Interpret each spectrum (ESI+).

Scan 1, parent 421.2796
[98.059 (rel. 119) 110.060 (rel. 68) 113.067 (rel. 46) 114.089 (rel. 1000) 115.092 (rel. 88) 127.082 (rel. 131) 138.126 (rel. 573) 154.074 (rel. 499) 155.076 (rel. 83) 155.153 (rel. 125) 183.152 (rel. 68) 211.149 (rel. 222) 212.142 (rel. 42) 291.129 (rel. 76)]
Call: Ion formula probably C22H37N4O4+. tR 7.5 min.

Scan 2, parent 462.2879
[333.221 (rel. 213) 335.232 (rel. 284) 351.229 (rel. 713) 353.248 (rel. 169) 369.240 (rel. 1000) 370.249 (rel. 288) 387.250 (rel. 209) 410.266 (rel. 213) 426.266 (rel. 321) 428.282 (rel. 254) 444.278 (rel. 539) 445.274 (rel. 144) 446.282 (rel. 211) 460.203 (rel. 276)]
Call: Likely formula C26H39NO6 ([M+H]+, ion C26H40NO6+). tR 13.0 min.

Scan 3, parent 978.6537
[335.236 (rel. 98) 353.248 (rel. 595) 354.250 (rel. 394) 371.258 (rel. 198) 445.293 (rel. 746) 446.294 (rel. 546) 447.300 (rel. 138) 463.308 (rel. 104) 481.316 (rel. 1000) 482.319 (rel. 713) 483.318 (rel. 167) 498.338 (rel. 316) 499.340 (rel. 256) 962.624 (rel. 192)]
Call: Likely formula C27H44O7 ([2M+NH4]+, ion C54H92NO14+). This ion alone may not settle the call. tR 15.5 min.
Fragment ions: 962.624 C53H88NO14+; 498.338 C34H44NO2+; 482.319 C34H42O2+•; 481.316 C27H45O7+; 446.294 C34H38+•; 371.258 C24H35O3+; 354.250 C16H36NO7+; 353.248 C24H33O2+; 335.236 C24H31O+

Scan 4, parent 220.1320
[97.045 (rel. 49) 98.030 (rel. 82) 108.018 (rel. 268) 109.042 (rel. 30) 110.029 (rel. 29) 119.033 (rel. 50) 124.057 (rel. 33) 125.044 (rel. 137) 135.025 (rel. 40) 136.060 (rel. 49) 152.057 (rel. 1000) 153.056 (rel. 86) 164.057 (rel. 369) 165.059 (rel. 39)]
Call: No formula scored well. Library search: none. tR 9.0 min.

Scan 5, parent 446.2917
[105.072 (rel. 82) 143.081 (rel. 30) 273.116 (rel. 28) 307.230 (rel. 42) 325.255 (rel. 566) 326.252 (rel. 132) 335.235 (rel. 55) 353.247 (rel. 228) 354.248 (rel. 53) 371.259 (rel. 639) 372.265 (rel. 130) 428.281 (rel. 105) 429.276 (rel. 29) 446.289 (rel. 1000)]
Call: Likely formula C26H39NO5 ([M+H]+, ion C26H40NO5+). tR 16.1 min.
Fragment ions: 446.289 C26H40NO5+ (precursor); 428.281 C26H38NO4+; 371.259 C24H35O3+; 353.247 C24H33O2+; 335.235 C24H31O+

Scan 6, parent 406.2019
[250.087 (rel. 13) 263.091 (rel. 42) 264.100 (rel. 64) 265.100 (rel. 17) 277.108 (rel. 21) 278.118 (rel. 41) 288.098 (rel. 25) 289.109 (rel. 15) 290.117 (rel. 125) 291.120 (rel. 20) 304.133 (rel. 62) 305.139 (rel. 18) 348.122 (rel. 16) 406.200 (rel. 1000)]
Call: Ion formula probably C25H28NO4+. tR 9.3 min.
Candidates for C25H27NO4 [M+H]+, with the chance of each: 20% Cc1nc2ccccc2c(-c2ccc3c(c2)CCCO3)c1C(OC(C)(C)C)C(=O)O; 10% C=C(CC1Oc2cccc(OC)c2-c2ccc3c(c21)C(C)=CC(C)(C)N3)C(=O)OC; 70% none of these
Fragment ions: 406.200 C25H28NO4+ (precursor); 348.122 C21H18NO4+; 304.133 C20H18NO2+; 290.117 C19H16NO2+; 289.109 C19H15NO2+•; 278.118 C18H16NO2+; 277.108 C18H15NO2+•; 250.087 C16H12NO2+

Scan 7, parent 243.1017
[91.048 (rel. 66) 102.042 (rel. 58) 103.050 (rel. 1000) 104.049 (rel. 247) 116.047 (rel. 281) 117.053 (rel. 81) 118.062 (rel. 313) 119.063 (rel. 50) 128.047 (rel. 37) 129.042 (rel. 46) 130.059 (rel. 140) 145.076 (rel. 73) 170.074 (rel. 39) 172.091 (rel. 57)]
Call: No formula scored well. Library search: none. tR 9.8 min.

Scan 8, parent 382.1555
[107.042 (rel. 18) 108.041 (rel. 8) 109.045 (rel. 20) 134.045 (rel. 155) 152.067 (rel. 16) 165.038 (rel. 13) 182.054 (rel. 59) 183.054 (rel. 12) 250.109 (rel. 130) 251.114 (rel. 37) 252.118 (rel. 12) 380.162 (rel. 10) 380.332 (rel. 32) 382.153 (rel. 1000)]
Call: Tentatively CSc1nc(NCC=C(C)C)c2ncn(C3OC(CO)C(O)C3O)c2n1 (C16H23N5O4S, [M+H]+). tR 13.4 min.
Candidates for C16H23N5O4S [M+H]+, with the chance of each: 70% CSc1nc(NCC=C(C)C)c2ncn(C3OC(CO)C(O)C3O)c2n1; 30% none of these
Fragment ions: 382.153 C16H24N5O4S+ (precursor); 165.038 C9H9OS+; 152.067 C3H10N3O4+; 134.045 C4H8NO4+

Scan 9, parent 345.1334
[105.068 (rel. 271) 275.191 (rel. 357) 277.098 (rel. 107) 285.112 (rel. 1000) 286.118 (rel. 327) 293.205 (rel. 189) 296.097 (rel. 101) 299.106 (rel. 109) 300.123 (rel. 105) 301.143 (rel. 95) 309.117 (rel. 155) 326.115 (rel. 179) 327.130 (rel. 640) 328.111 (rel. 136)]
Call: Ion formula probably C19H21O6+. tR 11.0 min.

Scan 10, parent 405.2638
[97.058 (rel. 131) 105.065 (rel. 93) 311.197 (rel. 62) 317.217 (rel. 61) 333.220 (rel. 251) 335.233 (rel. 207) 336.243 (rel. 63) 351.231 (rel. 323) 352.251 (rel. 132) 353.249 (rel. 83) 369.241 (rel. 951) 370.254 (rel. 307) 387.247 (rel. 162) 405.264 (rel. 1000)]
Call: Likely formula C24H36O5 ([M+H]+, ion C24H37O5+). Class: Steroids and steroid derivatives. tR 14.3 min.
Candidates for C24H36O5 [M+H]+, with the chance of each: 18% 2beta,3beta-Dihydroxy-6-oxo-5alpha-chol-7-en-24-oic acid, CC(CCC(=O)O)C1CCC2C3=CC(=O)C4CC(O)C(O)CC4(C)C3CCC21C; 8% 3alpha,12alpha-Dihydroxy-6-oxo-5beta-chol-7-en-24-oic Acid, CC(CCC(=O)O)C1CCC2C3=CC(=O)C4CC(O)CCC4(C)C3CC(O)C21C; 4% 7alpha,12alpha-dihydroxy-3-oxochol-4-en-24-oate, CC(CCC(=O)O)C1CCC2C3C(O)CC4=CC(=O)CCC4(C)C3CC(O)C12C; 70% none of these
Fragment ions: 405.264 C24H37O5+ (precursor); 369.241 C24H33O3+; 351.231 C24H31O2+; 333.220 C24H29O+

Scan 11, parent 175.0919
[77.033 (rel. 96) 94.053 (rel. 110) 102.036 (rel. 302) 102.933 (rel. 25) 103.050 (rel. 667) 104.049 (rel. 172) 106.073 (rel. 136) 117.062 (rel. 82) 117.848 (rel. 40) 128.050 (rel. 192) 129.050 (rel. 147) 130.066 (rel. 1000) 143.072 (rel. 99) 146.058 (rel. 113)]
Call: Precursor loses C2H6O to 129.050. No formula scored well. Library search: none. tR 7.9 min.

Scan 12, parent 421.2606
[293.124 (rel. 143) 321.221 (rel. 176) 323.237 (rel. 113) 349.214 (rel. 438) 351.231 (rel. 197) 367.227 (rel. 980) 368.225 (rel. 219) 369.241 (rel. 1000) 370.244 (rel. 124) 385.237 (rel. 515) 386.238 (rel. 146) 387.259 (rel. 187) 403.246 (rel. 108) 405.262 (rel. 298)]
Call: Likely formula C24H36O6 ([M+H]+, ion C24H37O6+). tR 13.5 min.

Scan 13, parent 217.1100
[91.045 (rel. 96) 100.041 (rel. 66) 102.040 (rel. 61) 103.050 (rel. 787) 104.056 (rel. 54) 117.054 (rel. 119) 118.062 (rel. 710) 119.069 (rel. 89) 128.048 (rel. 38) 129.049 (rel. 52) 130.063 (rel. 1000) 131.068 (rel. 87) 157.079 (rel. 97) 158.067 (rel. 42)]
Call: No formula scored well. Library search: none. tR 8.9 min.

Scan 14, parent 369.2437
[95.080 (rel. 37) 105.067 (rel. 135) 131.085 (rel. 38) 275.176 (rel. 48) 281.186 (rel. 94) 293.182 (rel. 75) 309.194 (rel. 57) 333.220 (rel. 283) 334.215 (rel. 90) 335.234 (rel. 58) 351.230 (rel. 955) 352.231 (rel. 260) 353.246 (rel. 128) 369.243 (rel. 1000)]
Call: Ion formula probably C24H33O3+. tR 15.2 min.

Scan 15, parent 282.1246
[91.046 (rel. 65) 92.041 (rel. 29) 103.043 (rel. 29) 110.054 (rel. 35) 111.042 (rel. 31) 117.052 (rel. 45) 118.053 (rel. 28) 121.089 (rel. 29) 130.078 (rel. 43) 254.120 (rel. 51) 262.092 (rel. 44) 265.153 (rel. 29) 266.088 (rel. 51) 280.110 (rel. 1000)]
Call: Likely formula C16H15N3O2 ([M+H]+, ion C16H16N3O2+). tR 7.5 min.

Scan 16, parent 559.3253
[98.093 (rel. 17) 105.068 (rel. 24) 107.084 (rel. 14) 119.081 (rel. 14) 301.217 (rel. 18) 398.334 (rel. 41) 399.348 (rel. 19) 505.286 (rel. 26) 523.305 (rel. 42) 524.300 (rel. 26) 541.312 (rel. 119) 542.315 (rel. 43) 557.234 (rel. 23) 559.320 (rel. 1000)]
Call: Precursor loses H2O to 541.312, 2 H2O to 523.305. Small ions: 119.081 C4H11N2O2+. No formula scored well. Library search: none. tR 11.0 min.

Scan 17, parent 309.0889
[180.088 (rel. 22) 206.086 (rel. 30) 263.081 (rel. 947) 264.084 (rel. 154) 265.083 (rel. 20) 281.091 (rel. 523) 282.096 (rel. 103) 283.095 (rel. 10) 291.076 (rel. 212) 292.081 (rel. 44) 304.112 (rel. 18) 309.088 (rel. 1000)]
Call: [M+H]+ of C17H12N2O4, probably Flazin, O=C(O)c1cc2c([nH]c3ccccc32)c(-c2ccc(CO)o2)n1. tR 12.0 min.
Candidates for C17H12N2O4 [M+H]+, with the chance of each: 74% Flazin, O=C(O)c1cc2c([nH]c3ccccc32)c(-c2ccc(CO)o2)n1; 26% none of these
Fragment ions: 309.088 C17H13N2O4+ (precursor); 291.076 C17H11N2O3+; 281.091 C16H13N2O3+; 263.081 C16H11N2O2+

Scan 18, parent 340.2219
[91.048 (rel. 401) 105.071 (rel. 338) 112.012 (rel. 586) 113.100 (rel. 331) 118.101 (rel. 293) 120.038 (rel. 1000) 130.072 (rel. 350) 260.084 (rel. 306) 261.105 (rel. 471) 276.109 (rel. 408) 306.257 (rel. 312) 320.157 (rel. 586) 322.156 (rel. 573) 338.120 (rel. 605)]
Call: Small ions: 105.071 C8H9+. No formula scored well. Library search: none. tR 7.4 min.

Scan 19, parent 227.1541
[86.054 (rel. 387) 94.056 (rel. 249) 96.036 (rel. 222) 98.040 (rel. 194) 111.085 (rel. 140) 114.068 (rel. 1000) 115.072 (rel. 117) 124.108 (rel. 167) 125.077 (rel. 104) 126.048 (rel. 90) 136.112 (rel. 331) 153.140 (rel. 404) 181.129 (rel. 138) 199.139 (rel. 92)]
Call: No formula scored well. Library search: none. tR 6.4 min.

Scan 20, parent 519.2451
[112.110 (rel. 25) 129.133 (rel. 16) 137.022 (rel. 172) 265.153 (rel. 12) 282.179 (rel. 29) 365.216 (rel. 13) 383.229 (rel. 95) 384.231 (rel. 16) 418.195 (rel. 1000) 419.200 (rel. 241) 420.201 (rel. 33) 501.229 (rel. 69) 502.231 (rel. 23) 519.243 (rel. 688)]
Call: Tentatively CC(O)C(N)C(=O)N(CCCCNC(=O)c1cccc(O)c1O)CCCNC(=O)c1cccc(O)c1O or a related isomer (C25H34N4O8, [M+H]+). tR 8.1 min.
Candidates for C25H34N4O8 [M+H]+, with the chance of each: 36% CC(O)C(N)C(=O)N(CCCCNC(=O)c1cccc(O)c1O)CCCNC(=O)c1cccc(O)c1O; 64% none of these
Fragment ions: 519.243 C25H35N4O8+ (precursor); 418.195 C21H28N3O6+; 383.229 C18H31N4O5+; 137.022 C5H3N3O2+•

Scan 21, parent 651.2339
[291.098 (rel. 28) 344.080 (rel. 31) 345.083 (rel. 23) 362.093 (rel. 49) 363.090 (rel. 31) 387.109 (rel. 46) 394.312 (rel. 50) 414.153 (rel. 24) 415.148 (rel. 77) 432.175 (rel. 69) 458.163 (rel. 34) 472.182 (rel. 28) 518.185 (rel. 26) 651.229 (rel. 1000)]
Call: Ranked ion formulas (unconfirmed): C29H39N4O11S+ 0.15. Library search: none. tR 12.6 min.

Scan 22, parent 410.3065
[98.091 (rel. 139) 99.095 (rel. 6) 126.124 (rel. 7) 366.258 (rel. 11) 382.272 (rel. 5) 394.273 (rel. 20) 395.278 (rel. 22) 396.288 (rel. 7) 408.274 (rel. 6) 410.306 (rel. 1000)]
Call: Likely formula C27H39NO2 ([M+H]+, ion C27H40NO2+). tR 11.8 min.

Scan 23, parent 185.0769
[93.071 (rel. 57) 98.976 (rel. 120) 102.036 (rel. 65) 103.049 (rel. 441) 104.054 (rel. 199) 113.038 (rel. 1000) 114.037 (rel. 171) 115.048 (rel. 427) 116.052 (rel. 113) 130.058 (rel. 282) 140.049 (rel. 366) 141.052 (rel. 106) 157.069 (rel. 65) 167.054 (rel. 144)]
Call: Small ions: 93.071 C7H9+. No formula scored well. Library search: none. tR 11.1 min.

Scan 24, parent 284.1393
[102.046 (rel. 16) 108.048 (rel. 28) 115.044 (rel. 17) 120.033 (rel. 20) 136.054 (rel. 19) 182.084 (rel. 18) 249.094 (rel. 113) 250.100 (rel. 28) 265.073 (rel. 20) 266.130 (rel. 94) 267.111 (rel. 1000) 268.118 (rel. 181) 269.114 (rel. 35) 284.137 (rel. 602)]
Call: Likely metal adduct ion. tR 6.6 min.

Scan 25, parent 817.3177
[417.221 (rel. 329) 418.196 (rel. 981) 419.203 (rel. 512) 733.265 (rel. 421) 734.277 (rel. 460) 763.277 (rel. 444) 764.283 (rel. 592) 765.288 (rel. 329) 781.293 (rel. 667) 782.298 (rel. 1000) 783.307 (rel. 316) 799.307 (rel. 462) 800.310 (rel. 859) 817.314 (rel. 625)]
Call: Precursor loses H2O to 799.307, 2 H2O to 781.293. No formula scored well. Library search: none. tR 10.0 min.

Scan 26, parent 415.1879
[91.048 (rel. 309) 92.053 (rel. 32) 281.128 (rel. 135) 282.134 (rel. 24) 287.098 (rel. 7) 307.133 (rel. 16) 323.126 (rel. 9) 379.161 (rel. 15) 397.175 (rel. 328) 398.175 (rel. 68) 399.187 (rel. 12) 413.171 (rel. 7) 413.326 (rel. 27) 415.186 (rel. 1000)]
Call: Ion formula probably C22H27N2O6+. tR 12.2 min.
Fragment ions: 415.186 C22H27N2O6+ (precursor); 397.175 C22H25N2O5+; 307.133 C20H19O3+; 281.128 C17H17N2O2+

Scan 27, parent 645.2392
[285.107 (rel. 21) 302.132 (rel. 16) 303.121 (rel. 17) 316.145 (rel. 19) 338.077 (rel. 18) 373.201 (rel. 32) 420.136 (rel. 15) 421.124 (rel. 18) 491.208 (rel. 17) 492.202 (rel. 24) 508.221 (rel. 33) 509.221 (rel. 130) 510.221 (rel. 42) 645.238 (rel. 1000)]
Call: No formula scored well. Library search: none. tR 14.2 min.

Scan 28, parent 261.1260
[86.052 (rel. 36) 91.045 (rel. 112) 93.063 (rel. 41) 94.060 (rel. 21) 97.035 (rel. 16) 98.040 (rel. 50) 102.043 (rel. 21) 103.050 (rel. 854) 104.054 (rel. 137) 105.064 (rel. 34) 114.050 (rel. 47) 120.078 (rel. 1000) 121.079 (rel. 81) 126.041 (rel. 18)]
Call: Ion formula probably C14H17N2O3+. tR 6.8 min.
Fragment ions: 103.050 C3H7N2O2+

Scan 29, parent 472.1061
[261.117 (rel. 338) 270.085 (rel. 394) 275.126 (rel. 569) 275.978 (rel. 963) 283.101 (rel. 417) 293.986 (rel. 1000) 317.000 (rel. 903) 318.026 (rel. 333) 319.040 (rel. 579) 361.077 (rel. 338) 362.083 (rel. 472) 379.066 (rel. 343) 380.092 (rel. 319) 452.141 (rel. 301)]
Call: No formula scored well. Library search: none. tR 5.9 min.

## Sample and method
Listed for the study as a whole: Salinispora, Pseudomonas stutzeri, Pseudomonas plecoglossicida, Bacillus velezensis
Mass spectrometer: micrOTOF-Q II
Preparation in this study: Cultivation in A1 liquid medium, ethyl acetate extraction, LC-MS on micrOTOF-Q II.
Extract: ethyl acetate
Medium: A1 liquid medium
Material: culture extract
Data set: Dataset Creation from GNPS Molcular Networking - LOTE03
